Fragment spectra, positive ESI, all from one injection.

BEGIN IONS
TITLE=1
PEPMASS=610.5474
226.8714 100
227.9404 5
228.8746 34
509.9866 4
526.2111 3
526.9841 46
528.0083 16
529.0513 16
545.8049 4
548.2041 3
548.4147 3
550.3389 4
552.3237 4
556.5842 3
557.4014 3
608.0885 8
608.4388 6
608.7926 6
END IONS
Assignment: Likely inorganic or metal-containing ion. Retention time: 16.9 min.

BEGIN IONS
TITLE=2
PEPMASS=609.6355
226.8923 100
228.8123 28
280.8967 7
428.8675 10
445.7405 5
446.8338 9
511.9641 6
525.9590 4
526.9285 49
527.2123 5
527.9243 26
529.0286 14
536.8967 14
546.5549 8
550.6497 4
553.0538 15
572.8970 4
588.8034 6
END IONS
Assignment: Likely inorganic or metal-containing ion. Retention time: 17.4 min.

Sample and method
Organism or sample type: Fungi
MS platform: amaZon X
Preparation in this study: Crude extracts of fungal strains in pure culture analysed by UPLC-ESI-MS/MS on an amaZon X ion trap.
Sample: method: UPLC-ESI-MS/MS, amaZon X; setting: root endosphere isolate; material: crude extract of pure fungal culture
Data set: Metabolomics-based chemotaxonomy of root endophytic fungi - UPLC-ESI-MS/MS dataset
